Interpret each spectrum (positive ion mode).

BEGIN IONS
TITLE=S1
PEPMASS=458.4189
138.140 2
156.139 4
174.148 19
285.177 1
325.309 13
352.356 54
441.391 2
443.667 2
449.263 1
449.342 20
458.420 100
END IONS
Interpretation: Best ion formula, uncertain: C27H56NO4+. A better scan would help confirm this. Estimated probability 0.72. It comes off at 319 s.
Assigned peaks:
- 156.139: C9H18NO+
- 174.148: C9H20NO2+
- 325.309: C21H41O2+
- 352.356: C23H46NO+
- 441.391: C27H53O4+
- 458.420: C27H56NO4+ (precursor)

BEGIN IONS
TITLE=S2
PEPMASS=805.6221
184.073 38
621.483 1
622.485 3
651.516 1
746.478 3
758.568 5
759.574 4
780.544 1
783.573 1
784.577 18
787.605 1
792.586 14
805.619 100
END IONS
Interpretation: Likely the lipid SM 42:6;O2 (C47H85N2O6P, [M+H]+). A better scan would help confirm this. Estimated probability 0.73. It comes off at 382 s.
Assigned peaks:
- 184.073: C5H15NO4P+
- 758.568: C45H79N2O5P+•
- 805.619: C47H86N2O6P+ (precursor)

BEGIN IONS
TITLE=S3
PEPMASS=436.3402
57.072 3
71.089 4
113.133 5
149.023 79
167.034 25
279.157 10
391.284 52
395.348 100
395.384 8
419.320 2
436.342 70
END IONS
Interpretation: Likely formula C26H42O4 ([M+NH4]+, ion C26H46NO4+). Class: Benzene and substituted derivatives. Estimated probability 0.89. It comes off at 316 s.
Assigned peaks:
- 113.133: C8H17+
- 149.023: C8H5O3+
- 167.034: C8H7O4+
- 279.157: C16H23O4+
- 391.284: C24H39O4+
- 436.342: C26H46NO4+ (precursor)

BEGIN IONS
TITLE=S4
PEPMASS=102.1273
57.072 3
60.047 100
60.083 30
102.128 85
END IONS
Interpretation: Best ion formula, uncertain: C6H16N+. Much of the strong signal is not assigned to this ion. It comes off at 334 s.

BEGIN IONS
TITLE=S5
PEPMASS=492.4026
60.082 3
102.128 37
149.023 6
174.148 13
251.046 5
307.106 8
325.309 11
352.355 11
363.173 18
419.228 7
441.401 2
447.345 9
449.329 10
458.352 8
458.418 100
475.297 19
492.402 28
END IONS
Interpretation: Best ion formula, uncertain: C30H54NO4+. A better scan would help confirm this. Much of the strong signal is not assigned to this ion. It comes off at 320 s.

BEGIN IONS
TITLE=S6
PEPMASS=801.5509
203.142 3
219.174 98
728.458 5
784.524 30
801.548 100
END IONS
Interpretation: [M+NH4]+ of C48H69N3O6; best candidate, uncertain: Irganox 3114, CC(C)(C)c1cc(Cn2c(=O)n(Cc3cc(C(C)(C)C)c(O)c(C(C)(C)C)c3)c(=O)n(Cc3cc(C(C)(C)C)c(O)c(C(C)(C)C)c3)c2=O)cc(C(C)(C)C)c1O. Class: Benzene and substituted derivatives. Estimated probability 0.66. It comes off at 338 s.
Ranked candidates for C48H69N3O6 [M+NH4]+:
- Irganox 3114, CC(C)(C)c1cc(Cn2c(=O)n(Cc3cc(C(C)(C)C)c(O)c(C(C)(C)C)c3)c(=O)n(Cc3cc(C(C)(C)C)c(O)c(C(C)(C)C)c3)c2=O)cc(C(C)(C)C)c1O 0.66
- other 0.34
Assigned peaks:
- 219.174: C15H23O+
- 728.458: C44H62N3O6+
- 784.524: C48H70N3O6+
- 801.548: C48H73N4O6+ (precursor)

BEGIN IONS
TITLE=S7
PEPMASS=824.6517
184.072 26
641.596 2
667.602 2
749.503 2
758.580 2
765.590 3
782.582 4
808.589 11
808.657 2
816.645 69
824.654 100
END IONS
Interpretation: Best ion formula, uncertain: C48H91NO7P+. It comes off at 484 s.

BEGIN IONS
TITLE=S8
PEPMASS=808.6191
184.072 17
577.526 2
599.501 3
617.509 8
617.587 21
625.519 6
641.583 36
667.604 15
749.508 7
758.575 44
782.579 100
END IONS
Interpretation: Best ion formula, uncertain: C47H87NO7P+. A better scan would help confirm this. It comes off at 483 s.

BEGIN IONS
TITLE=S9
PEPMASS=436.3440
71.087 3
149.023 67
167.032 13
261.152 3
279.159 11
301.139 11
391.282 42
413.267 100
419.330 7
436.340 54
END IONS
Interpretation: Composition C26H46NO4+; not identified further. A better scan would help confirm this. It comes off at 441 s.

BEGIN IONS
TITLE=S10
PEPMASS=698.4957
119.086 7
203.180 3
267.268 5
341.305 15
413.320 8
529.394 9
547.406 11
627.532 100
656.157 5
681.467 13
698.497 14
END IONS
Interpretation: Losses from the precursor: NH3 to 681.467. By mass alone: 119.086 C9H11+. It comes off at 352 s.

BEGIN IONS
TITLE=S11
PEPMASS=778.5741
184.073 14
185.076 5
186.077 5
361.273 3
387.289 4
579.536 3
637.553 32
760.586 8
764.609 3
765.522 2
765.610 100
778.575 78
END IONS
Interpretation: Best ion formula, uncertain: C45H81NO7P+. It comes off at 442 s.

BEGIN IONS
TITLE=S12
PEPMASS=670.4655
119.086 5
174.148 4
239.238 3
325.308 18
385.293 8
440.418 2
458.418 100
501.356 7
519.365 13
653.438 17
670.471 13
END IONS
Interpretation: Formula candidates: C40H64NO7+, score 0.52; C35H64N3O9+, score 0.11. Assuming C40H64NO7+: main product ions: 653.438 C40H61O7+, 519.365 C31H51O6+, 501.356 C31H49O5+, 458.418 C27H56NO4+, 385.293 C22H41O5+, 325.308 C21H41O2+, 174.148 C9H20NO2+, 119.086 C9H11+. Losses from the precursor: NH3 to 653.438. It comes off at 310 s.

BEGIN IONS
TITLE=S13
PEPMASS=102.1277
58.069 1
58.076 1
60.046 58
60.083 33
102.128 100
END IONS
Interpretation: Best ion formula, uncertain: C6H16N+. It comes off at 474 s.

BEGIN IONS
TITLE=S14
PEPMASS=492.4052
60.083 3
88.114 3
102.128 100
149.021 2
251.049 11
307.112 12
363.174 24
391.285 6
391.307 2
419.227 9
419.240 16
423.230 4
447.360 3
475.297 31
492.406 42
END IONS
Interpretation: Best ion formula, uncertain: C30H54NO4+. A better scan would help confirm this. Estimated probability 0.77. It comes off at 480 s.
Assigned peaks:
- 102.128: C6H16N+
- 391.285: C24H39O4+
- 492.406: C30H54NO4+ (precursor)

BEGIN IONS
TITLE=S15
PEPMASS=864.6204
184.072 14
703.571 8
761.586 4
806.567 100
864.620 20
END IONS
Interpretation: Tentatively the lipid Hex2Cer 34:1;O2 (C46H87NO13, [M+H]+). The selected precursor is its M+2 isotope peak. Estimated probability 0.59. It comes off at 357 s.

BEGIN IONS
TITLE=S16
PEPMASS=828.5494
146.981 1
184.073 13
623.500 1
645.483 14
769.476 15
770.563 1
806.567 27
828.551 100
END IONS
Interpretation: Best ion formula, uncertain: C46H80NNaO8P+. Class: Glycerophospholipids. Estimated probability 0.85. It comes off at 373 s.
Assigned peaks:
- 769.476: C43H71NaO8P+
- 828.551: C46H80NNaO8P+ (precursor)

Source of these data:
Species: Mus musculus
Preparation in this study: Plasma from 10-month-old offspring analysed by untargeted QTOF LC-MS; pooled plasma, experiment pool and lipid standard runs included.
Run details: treatment: maternal control diet, no BPA; material: plasma; time: 10 months
Dataset: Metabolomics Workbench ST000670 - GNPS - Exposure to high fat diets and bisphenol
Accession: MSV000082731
